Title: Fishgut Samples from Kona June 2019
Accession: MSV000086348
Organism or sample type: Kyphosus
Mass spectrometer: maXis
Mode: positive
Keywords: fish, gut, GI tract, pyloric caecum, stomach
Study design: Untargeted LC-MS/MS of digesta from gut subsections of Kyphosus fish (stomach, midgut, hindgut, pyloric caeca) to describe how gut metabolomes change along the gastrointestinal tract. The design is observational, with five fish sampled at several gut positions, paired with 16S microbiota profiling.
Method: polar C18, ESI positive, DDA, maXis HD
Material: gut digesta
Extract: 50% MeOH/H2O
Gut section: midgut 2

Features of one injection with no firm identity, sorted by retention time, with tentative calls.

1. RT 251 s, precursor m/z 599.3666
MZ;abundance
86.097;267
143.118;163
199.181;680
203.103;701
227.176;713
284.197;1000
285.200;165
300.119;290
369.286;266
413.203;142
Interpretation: Low-mass fragments fit 143.118 C7H15N2O+, 86.097 C5H12N+. Commonly read as 86.097 (leucine or isoleucine immonium), though other structures fit.

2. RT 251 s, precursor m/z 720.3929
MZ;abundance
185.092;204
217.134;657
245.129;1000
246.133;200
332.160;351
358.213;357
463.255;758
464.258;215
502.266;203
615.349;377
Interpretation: No annotation.

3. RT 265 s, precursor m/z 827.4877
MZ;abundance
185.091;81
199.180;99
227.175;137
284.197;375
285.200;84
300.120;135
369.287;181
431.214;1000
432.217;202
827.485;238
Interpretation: Best ion formula, uncertain: C38H67N8O12+.
Peaks:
  199.180 C11H23N2O+
  227.175 C12H23N2O2+
  284.197 C14H26N3O3+
  369.287 C19H37N4O3+
  827.485 C38H67N8O12+ (precursor)

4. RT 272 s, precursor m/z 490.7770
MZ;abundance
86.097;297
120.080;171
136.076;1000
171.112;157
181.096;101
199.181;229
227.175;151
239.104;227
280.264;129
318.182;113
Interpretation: Low-mass fragments fit 136.076 C8H10NO+, 120.080 C8H10N+, 86.097 C5H12N+. Commonly read as 136.076 (tyrosine immonium), 120.080 (phenylalanine immonium), 86.097 (leucine or isoleucine immonium), though other structures fit.

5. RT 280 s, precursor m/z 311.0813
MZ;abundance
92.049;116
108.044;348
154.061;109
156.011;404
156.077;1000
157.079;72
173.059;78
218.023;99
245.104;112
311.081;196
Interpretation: Likely Sulfadimethoxine, COc1cc(NS(=O)(=O)c2ccc(N)cc2)nc(OC)n1 (C12H14N4O4S, [M+H]+).
Peaks:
  92.049 C6H6N+ from *c1ccc(N)cc1
  108.044 C6H6NO+
  154.061 C6H8N3O2+ from *Nc1cc(OC)nc(OC)n1
  156.011 C6H6NO2S+ from *S(=O)(=O)c1ccc(N)cc1
  156.077 C6H10N3O2+ from *Nc1cc(OC)nc(OC)n1
  218.023 C6H8N3O4S+ from *S(=O)(=O)Nc1cc(OC)nc(OC)n1
  245.104 C12H13N4O2+ (loss of H2O2S)
  311.081 C12H15N4O4S+ (precursor)
Chance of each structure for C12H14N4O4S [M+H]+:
  Sulfadimethoxine, COc1cc(NS(=O)(=O)c2ccc(N)cc2)nc(OC)n1 0.79
  sulphamoprine, COc1cc(OC)nc(NS(=O)(=O)c2ccc(N)cc2)n1 0.09
  Sulfadoxine, COc1ncnc(NS(=O)(=O)c2ccc(N)cc2)c1OC 0.05
  something else 0.07

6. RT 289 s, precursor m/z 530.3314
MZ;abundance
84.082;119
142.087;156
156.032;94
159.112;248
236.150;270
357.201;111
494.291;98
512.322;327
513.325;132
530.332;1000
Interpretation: Mass differences fit H2O to 512.322. Low-mass fragments fit 142.087 C7H12NO2+.

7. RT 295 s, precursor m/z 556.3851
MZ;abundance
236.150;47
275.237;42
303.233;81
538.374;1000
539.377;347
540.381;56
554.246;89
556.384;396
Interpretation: Best ion formula, uncertain: C30H54NO8+.
Peaks:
  236.150 C10H22NO5+
  275.237 C19H31O+
  303.233 C20H31O2+
  538.374 C30H52NO7+ (loss of H2O)
  556.384 C30H54NO8+ (precursor)

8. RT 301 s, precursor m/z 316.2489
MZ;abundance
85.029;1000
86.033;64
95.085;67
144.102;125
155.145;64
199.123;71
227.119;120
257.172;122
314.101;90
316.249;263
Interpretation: Ion formula C17H34NO4+; adduct and structure open. A better scan would help confirm this.
Peaks:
  85.029 C4H5O2+
  95.085 C7H11+
  144.102 C7H14NO2+ (loss of C10H20O2)
  316.249 C17H34NO4+ (precursor)

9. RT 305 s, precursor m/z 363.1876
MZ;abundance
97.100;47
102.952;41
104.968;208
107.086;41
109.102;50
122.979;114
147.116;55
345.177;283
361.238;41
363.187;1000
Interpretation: Mass differences fit H2O to 345.177. Low-mass fragments fit 147.116 C11H15+, 109.102 C8H13+.

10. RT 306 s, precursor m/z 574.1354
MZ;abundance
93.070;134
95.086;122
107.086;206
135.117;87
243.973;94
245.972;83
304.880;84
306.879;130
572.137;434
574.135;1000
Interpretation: Low-mass fragments fit 135.117 C10H15+, 107.086 C8H11+, 95.086 C7H11+, 93.070 C7H9+.

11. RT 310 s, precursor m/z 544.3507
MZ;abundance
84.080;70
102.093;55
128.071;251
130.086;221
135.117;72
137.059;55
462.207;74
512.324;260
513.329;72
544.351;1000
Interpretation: Mass differences fit CH4O to 512.324. Low-mass fragments fit 135.117 C10H15+, 130.086 C6H12NO2+, 128.071 C6H10NO2+.

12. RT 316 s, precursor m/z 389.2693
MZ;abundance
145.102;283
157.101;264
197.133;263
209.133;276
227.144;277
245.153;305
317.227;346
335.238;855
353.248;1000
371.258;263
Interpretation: Likely 7-Ketodeoxycholic acid, CC(CCC(=O)O)C1CCC2C3C(=O)CC4CC(O)CCC4(C)C3CC(O)C12C (C24H38O5, [M+H-H2O]+). Class: Steroids and steroid derivatives.
Peaks:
  145.102 C11H13+
  157.101 C12H13+
  197.133 C15H17+ (loss of C9H20O4)
  209.133 C16H17+ (loss of C8H20O4)
  227.144 C16H19O+ (loss of C8H18O3)
  245.153 C16H21O2+ (loss of C8H16O2)
  317.227 C24H29+ (loss of H8O4)
  335.238 C24H31O+ (loss of 3 H2O)
  353.248 C24H33O2+ (loss of 2 H2O)
  371.258 C24H35O3+ (loss of H2O)
Chance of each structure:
  7-Ketodeoxycholic acid, CC(CCC(=O)O)C1CCC2C3C(=O)CC4CC(O)CCC4(C)C3CC(O)C12C as [M+H-H2O]+ 0.74
  9(11),(5beta)-Cholenic acid-3alpha-ol-12-one, CC(CCC(=O)O)C1CCC2C3CCC4CC(O)CCC4(C)C3=CC(=O)C12C as [M+H]+ 0.04
  something else 0.22

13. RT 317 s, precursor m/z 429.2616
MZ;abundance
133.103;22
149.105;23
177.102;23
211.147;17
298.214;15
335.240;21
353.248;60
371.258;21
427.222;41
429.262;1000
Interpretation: Best ion formula, uncertain: C24H38NaO5+.

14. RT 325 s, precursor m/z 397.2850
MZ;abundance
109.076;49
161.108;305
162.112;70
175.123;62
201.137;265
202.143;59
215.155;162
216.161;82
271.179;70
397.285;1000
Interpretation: Low-mass fragments fit 161.108 C10H13N2+, 109.076 C6H9N2+.

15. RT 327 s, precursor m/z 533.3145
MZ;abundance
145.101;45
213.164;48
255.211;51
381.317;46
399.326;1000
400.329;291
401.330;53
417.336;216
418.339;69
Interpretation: Ion formula C27H49O8S+; adduct and structure open.

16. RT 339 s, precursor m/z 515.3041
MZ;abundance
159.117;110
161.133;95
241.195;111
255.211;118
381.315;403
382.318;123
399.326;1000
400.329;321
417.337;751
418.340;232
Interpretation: Ion formula C27H47O7S+; adduct and structure open.

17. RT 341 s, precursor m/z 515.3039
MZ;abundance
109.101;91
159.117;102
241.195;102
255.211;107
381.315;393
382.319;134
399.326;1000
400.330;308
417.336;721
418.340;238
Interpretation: Likely formula C27H46O7S ([M+H]+, ion C27H47O7S+).

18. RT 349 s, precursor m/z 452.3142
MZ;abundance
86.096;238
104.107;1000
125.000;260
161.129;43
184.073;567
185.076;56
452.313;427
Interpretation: Likely formula C22H46NO6P ([M+H]+, ion C22H47NO6P+).
Peaks:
  86.096 C5H12N+
  104.107 C5H14NO+
  125.000 C2H6O4P+
  184.073 C5H15NO4P+
  452.313 C22H47NO6P+ (precursor)

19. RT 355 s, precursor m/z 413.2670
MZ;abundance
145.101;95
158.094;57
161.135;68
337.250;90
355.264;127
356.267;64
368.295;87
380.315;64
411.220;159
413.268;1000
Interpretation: Likely formula C24H38O4 ([M+Na]+, ion C24H38NaO4+).

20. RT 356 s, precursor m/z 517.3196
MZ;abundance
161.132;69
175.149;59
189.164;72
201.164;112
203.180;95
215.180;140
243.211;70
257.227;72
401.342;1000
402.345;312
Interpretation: Likely formula C27H48O7S ([M+H]+, ion C27H49O7S+).

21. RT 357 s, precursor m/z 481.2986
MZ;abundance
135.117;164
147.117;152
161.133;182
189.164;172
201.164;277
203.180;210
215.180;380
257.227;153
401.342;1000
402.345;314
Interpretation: Likely formula C27H48O7S ([M+H-2H2O]+, ion C27H45O5S+).
Peaks:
  135.117 C10H15+
  147.117 C11H15+
  161.133 C12H17+
  189.164 C14H21+
  201.164 C15H21+
  203.180 C15H23+
  215.180 C16H23+
  257.227 C19H29+
  401.342 C27H45O2+ (loss of SO3)

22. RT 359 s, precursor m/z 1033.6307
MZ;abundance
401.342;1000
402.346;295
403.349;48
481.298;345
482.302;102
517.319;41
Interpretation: Best ion formula, uncertain: C54H97O14S2+. Class: Steroids and steroid derivatives.
Peaks:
  401.342 C27H45O2+
  481.298 C27H45O5S+

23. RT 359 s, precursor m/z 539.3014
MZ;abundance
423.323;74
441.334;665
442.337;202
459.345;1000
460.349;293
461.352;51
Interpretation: Likely formula C27H48O7S ([M+Na]+, ion C27H48NaO7S+).
Peaks:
  441.334 C27H46NaO3+ (loss of H2O4S)
  459.345 C27H48NaO4+ (loss of SO3)

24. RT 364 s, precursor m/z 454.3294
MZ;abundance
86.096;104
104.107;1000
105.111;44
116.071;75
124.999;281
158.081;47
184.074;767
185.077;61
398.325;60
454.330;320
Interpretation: Probably LPC O-14:0, C22H48NO6P, as [M+H]+.
Peaks:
  86.096 C5H12N+
  104.107 C5H14NO+
  116.071 C5H10NO2+
  124.999 C2H6O4P+
  158.081 C7H12NO3+
  184.074 C5H15NO4P+
  454.330 C22H49NO6P+ (precursor)

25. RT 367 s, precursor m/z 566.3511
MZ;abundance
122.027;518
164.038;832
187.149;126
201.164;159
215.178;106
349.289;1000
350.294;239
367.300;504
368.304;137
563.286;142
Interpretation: Likely formula C31H51NO6S ([M+H]+, ion C31H52NO6S+).
Peaks:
  122.027 C3H8NO2S+
  164.038 C5H10NO3S+
  187.149 C14H19+
  201.164 C15H21+
  349.289 C26H37+
  367.300 C26H39O+ (loss of C5H13NO5S)
Chance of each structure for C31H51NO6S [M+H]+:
  CCC1C(O)C2C3CCC(C(C)CCC(=O)SCC(NC(C)=O)C(=O)O)C3(C)CCC2C2(C)CCC(O)CC12 (in silico) 0.11
  CC(=O)NC(CSCCC(=O)CCC(C)C1CCC2C3C(O)CC4CC(O)CCC4(C)C3CCC12C)C(=O)O (in silico) 0.05
  something else 0.84

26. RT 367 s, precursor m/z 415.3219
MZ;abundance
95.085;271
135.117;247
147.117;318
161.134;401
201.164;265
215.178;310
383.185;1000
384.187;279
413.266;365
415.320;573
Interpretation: Ion formula C27H43O3+; adduct and structure open.

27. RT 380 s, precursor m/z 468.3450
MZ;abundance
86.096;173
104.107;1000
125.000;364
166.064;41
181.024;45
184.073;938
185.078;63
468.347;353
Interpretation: A weak lead: LPC O-15:0, C23H50NO6P, [M+H]+.
Peaks:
  86.096 C5H12N+
  104.107 C5H14NO+
  125.000 C2H6O4P+
  166.064 C5H13NO3P+
  184.073 C5H15NO4P+
  468.347 C23H51NO6P+ (precursor)

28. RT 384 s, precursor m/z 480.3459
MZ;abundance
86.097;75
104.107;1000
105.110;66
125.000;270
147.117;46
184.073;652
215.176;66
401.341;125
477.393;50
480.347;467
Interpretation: Likely formula C24H50NO6P ([M+H]+, ion C24H51NO6P+). Class: Glycerophospholipids.
Peaks:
  86.097 C5H12N+
  104.107 C5H14NO+
  125.000 C2H6O4P+
  147.117 C11H15+
  184.073 C5H15NO4P+
  480.347 C24H51NO6P+ (precursor)

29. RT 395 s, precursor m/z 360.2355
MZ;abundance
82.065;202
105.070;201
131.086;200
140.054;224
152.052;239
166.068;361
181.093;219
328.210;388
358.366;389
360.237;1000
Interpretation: Best ion formula, uncertain: C22H34NOS+.
Peaks:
  82.065 C5H8N+
  105.070 C8H9+
  131.086 C10H11+
  140.054 C7H10NS+
  166.068 C9H12NS+ (loss of C13H22O)
  181.093 C10H15NS+•
  328.210 C21H30NS+ (loss of CH4O)
  360.237 C22H34NOS+ (precursor)

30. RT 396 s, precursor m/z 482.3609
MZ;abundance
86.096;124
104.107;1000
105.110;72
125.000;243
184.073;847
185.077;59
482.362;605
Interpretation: Probably LPC O-16:0, C24H52NO6P, as [M+H]+.
Peaks:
  86.096 C5H12N+
  104.107 C5H14NO+
  125.000 C2H6O4P+
  184.073 C5H15NO4P+
  482.362 C24H53NO6P+ (precursor)

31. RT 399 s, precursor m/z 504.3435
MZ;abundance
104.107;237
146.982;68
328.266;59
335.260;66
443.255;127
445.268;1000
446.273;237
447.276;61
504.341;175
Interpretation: A weak lead: LPC O-16:0, C24H52NO6P, [M+Na]+.
Peaks:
  104.107 C5H14NO+
  146.982 C2H5NaO4P+
  335.260 C21H35O3+ (loss of C3H17NNaO3P)
  445.268 C21H43NaO6P+ (loss of C3H9N)
  504.341 C24H52NNaO6P+ (precursor)

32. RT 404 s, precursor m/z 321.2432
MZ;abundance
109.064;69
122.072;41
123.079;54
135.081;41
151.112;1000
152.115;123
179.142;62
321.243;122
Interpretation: [M+H]+ of C20H32O3; a weak lead is 11-(3,4-dimethyl-5-propylfuran-2-yl)undec-10-enoic acid, CCCc1oc(C=CCCCCCCCCC(=O)O)c(C)c1C or something close to it.
Peaks:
  109.064 C7H9O+
  135.081 C9H11O+ (loss of C11H22O2)
  151.112 C10H15O+ (loss of C10H18O2)
  321.243 C20H33O3+ (precursor)
Chance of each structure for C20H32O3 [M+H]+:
  11-(3,4-dimethyl-5-propylfuran-2-yl)undec-10-enoic acid, CCCc1oc(C=CCCCCCCCCC(=O)O)c(C)c1C 0.58
  something else 0.42

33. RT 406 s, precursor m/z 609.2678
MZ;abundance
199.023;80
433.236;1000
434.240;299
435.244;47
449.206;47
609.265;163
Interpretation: Likely formula C32H42O10 ([M+Na]+, ion C32H42NaO10+).
Peaks:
  199.023 C8H7O6+
  433.236 C26H34NaO4+ (loss of C6H8O6)
  609.265 C32H42NaO10+ (precursor)

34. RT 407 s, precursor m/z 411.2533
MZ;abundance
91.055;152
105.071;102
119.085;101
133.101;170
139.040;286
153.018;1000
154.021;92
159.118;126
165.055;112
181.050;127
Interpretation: Likely formula C26H34O4 ([M+H]+, ion C26H35O4+).
Peaks:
  91.055 C7H7+
  119.085 C9H11+
  133.101 C10H13+
  139.040 C7H7O3+
  153.018 C7H5O4+
  165.055 C9H9O3+
  181.050 C9H9O4+
Chance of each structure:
  CCC=CCC=CCC=CCC=CCC=CCCCC(=O)c1c(O)cc(O)cc1O as [M+H]+ 0.49
  CCCC(O)CC=CCC=CCC=CCC=CCCCC(=O)c1c(O)cc(O)cc1O as [M+H-H2O]+ 0.03
  something else 0.48
